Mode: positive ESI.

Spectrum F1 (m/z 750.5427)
+++ [50-100%]: 390.2633 [C23H36NO4+]
++ [10-50%]: 361.3060	364.2704	387.3483 [C23H47O4+]	732.5496
Call: Ion formula probably C43H77NO7P+. Elutes at 20.3 min.

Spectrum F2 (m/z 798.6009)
+++ [50-100%]: 184.0401 [C11H6NO2+]	673.5632	674.5521 [C38H77NO6P+]
+ [0-10%]: 739.6069	762.5068	777.3748	798.6127
Call: C45H85NO8P+; most likely C45H84NO8P as [M+H]+. No structure assigned. Class: Glycerophospholipids. This scan alone may not settle the call. Elutes at 20.2 min.

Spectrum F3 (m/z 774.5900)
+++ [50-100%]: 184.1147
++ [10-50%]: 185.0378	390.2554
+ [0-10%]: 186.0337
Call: Ion formula probably C46H80NO8+. This scan alone may not settle the call. Some main peaks are unassigned, so the spectrum may be mixed. Elutes at 20.0 min.

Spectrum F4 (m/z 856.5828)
+++ [50-100%]: 673.5176
++ [10-50%]: 146.9821 [C2H5NaO4P+]	651.5361	797.5115 [C45H75NaO8P+]
+ [0-10%]: 513.2386 [C27H39NaO6P+]	674.5259
Call: A weak lead: PC 40:6, C48H84NO8P, [M+Na]+. Elutes at 20.2 min.

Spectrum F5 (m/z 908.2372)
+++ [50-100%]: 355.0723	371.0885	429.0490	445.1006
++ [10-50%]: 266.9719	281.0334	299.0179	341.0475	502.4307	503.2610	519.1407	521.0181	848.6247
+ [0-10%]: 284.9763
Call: Likely siloxane background ion. This scan alone may not settle the call. Elutes at 21.0 min.

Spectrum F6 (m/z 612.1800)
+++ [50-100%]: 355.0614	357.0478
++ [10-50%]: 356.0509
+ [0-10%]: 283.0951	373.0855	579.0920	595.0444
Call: Likely siloxane background ion. This scan alone may not settle the call. Elutes at 20.6 min.

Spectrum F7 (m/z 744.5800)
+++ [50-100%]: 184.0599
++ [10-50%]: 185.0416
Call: Ion formula probably C42H81NO7P+. What was isolated is the M+2 isotope of that ion. Elutes at 20.1 min.

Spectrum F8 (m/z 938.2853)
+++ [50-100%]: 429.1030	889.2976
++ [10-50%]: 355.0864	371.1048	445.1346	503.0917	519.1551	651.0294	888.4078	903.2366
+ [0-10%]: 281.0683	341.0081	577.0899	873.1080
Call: Likely siloxane background ion. This scan alone may not settle the call. Elutes at 20.3 min.

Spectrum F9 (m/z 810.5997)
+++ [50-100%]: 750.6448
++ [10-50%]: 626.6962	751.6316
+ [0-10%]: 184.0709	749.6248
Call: Ion formula probably C46H85NO8P+. Some main peaks are unassigned, so the spectrum may be mixed. Elutes at 20.9 min.

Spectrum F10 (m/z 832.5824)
+++ [50-100%]: 649.5179
++ [10-50%]: 146.9821 [C2H5NaO4P+]	627.5358	773.5105 [C43H75NaO8P+]
+ [0-10%]: 341.3058 [C21H41O3+]	489.2383 [C25H39NaO6P+]	832.5847 [C46H84NNaO8P+ (precursor)]
Call: A weak lead: PC 38:4, C46H84NO8P, [M+Na]+. Elutes at 20.6 min.

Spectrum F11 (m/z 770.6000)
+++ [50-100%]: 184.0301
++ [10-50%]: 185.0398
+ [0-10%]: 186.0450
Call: Ion formula probably C44H83NO7P+. What was isolated is the M+2 isotope of that ion. Elutes at 20.1 min.

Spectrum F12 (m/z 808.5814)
+++ [50-100%]: 146.9821 [C2H5NaO4P+]	625.5175
++ [10-50%]: 184.0737	603.5357	749.5105 [C41H75NaO8P+]	808.5850 [C44H84NNaO8P+ (precursor)]
+ [0-10%]: 465.2388 [C23H39NaO6P+]
Call: Composition C44H84NNaO8P+; not identified further. Class: Glycerophospholipids. Elutes at 21.0 min.

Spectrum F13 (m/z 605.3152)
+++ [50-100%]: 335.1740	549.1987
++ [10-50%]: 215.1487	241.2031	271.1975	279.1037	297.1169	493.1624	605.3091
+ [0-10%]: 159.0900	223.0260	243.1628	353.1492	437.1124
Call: Composition C33H51O6P2+; not identified further. This scan alone may not settle the call. Elutes at 20.4 min.

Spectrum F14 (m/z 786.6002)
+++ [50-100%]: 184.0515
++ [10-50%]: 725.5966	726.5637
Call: Composition C44H85NO8P+; not identified further. Class: Glycerophospholipids. This scan alone may not settle the call. Elutes at 20.5 min.

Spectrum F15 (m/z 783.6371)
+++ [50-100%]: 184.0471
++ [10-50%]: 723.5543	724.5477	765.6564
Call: Ion formula probably C45H88N2O6P+. This scan alone may not settle the call. Elutes at 20.7 min.

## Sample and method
Mass spectrometer: LTQ Velos ETD
Method: LC-MS/MS lipidomics, positive mode
Run type: pooled QC
Study: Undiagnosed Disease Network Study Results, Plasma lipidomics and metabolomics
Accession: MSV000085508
